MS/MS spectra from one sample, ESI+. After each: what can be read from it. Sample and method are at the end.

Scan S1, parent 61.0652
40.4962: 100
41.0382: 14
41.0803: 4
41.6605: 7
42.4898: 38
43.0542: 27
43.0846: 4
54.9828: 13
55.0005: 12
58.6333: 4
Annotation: Best ion formula, uncertain: C3H9O+. Much of the strong signal is not assigned to this ion. It comes off at 90 s.

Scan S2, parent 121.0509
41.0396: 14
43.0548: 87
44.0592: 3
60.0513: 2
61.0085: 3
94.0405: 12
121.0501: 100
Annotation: Best ion formula, uncertain: C5H5N4+. This spectrum alone may not be enough to confirm it. It comes off at 108 s.

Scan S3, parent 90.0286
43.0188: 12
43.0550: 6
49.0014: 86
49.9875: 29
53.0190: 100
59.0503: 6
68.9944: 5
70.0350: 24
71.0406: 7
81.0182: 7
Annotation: Unknown. It comes off at 171 s.

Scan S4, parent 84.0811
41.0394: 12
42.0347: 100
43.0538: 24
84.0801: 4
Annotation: C5H10N+; most likely C5H9N as [M+H]+. No structure assigned. It comes off at 540 s.
Candidates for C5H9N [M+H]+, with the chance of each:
Isovaleronitrile, CC(C)CC#N 16%
something else 84%
Peaks:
41.0394 C3H5+ (loss of C2H5N)
42.0347 C2H4N+ (loss of C3H6)
43.0538 C3H7+ (loss of C2H3N)
84.0801 C5H10N+ (precursor)

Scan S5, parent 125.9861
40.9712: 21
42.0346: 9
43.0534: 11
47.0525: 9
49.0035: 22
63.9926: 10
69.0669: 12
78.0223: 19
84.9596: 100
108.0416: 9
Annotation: Not annotated. It comes off at 798 s.

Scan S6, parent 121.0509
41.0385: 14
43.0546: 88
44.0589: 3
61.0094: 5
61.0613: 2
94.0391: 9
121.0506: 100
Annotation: Best ion formula, uncertain: C5H5N4+. This spectrum alone may not be enough to confirm it. It comes off at 856 s.

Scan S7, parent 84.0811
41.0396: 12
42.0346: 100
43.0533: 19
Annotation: C5H10N+; most likely C5H9N as [M+H]+. No structure assigned. It comes off at 862 s.
Candidates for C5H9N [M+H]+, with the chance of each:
Isovaleronitrile, CC(C)CC#N 16%
something else 84%
Peaks:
42.0346 C2H4N+ (loss of C3H6)
43.0533 C3H7+ (loss of C2H3N)

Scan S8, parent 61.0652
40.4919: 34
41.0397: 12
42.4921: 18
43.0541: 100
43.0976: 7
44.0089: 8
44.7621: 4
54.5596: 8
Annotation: Best ion formula, uncertain: C3H9O+. A better scan would help confirm this. It comes off at 1122 s.
Candidates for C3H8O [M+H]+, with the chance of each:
Methoxyethane, CCOC 22%
propan-2-ol, CC(C)O 6%
something else 72%
Peaks:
43.0541 C3H7+ (loss of H2O)

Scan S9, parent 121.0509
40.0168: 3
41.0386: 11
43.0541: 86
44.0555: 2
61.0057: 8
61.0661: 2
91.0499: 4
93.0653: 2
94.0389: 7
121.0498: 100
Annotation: Best ion formula, uncertain: C5H5N4+. This spectrum alone may not be enough to confirm it. It comes off at 1181 s.

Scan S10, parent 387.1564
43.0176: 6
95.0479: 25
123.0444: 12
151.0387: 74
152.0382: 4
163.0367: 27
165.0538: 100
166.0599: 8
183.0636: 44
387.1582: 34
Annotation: Small ions: 123.0444 C7H7O2+, 43.0176 C2H3O+. It comes off at 1206 s.

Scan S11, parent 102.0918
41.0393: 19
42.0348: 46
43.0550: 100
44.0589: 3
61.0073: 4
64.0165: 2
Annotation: Best ion formula, uncertain: C5H12NO+. It comes off at 1241 s.
Peaks:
41.0393 C3H5+ (loss of C2H7NO)
42.0348 C2H4N+ (loss of C3H8O)
43.0550 C3H7+ (loss of C2H5NO)

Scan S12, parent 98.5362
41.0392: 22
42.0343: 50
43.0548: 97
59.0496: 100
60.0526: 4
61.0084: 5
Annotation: No confident match or formula. It comes off at 1315 s.

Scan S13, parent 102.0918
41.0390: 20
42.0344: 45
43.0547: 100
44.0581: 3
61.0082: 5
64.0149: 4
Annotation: Best ion formula, uncertain: C5H12NO+. It comes off at 1488 s.
Peaks:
41.0390 C3H5+ (loss of C2H7NO)
42.0344 C2H4N+ (loss of C3H8O)
43.0547 C3H7+ (loss of C2H5NO)

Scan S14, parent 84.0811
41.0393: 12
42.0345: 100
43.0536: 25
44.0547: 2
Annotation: C5H10N+; most likely C5H9N as [M+H]+. No structure assigned. It comes off at 1659 s.
Candidates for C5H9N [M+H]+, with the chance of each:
Isovaleronitrile, CC(C)CC#N 16%
something else 84%
Peaks:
41.0393 C3H5+ (loss of C2H5N)
42.0345 C2H4N+ (loss of C3H6)
43.0536 C3H7+ (loss of C2H3N)

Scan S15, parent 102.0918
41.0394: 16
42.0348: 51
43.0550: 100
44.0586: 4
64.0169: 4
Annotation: Best ion formula, uncertain: C5H12NO+. It comes off at 1833 s.
Peaks:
41.0394 C3H5+ (loss of C2H7NO)
42.0348 C2H4N+ (loss of C3H8O)
43.0550 C3H7+ (loss of C2H5NO)

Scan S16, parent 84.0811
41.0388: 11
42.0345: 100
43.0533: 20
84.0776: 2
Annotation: C5H10N+; most likely C5H9N as [M+H]+. No structure assigned. It comes off at 1899 s.
Candidates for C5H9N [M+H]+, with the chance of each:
Isovaleronitrile, CC(C)CC#N 16%
something else 84%
Peaks:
41.0388 C3H5+ (loss of C2H5N)
42.0345 C2H4N+ (loss of C3H6)
43.0533 C3H7+ (loss of C2H3N)

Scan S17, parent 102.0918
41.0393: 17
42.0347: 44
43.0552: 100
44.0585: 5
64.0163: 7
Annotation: Best ion formula, uncertain: C5H12NO+. It comes off at 1982 s.
Peaks:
41.0393 C3H5+ (loss of C2H7NO)
42.0347 C2H4N+ (loss of C3H8O)
43.0552 C3H7+ (loss of C2H5NO)

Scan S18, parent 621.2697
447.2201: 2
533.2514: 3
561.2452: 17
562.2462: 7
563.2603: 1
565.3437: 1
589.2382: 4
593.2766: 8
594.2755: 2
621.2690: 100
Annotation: C36H37N4O6+; most likely C36H36N4O6 as [M+H]+. No structure assigned. It comes off at 2205 s.
Peaks:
533.2514 C33H33N4O3+ (loss of C3H4O3)
561.2452 C34H33N4O4+ (loss of C2H4O2)
563.2603 C34H35N4O4+ (loss of C2H2O2)
589.2382 C35H33N4O5+ (loss of CH4O)
593.2766 C35H37N4O5+ (loss of CO)
621.2690 C36H37N4O6+ (precursor)

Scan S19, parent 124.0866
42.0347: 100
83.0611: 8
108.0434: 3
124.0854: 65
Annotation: C6H10N3+; most likely C6H9N3 as [M+H]+. No structure assigned. It comes off at 2344 s.
Candidates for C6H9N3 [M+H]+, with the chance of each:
2,4,6-trimethyl-1,3,5-triazine, Cc1nc(C)nc(C)n1 16%
something else 84%
Peaks:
42.0347 C2H4N+ (loss of C4H6N2)
83.0611 C4H7N2+ (loss of C2H3N)
124.0854 C6H10N3+ (precursor)

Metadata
Organism: Fraxinus excelsior
Acquired on: 6520 Q-TOF LC/MS (Agilent)
Genotype: tree genotype F
Extract: 80% methanol
Health: high susceptibility to ash dieback
Material: leaf
Project: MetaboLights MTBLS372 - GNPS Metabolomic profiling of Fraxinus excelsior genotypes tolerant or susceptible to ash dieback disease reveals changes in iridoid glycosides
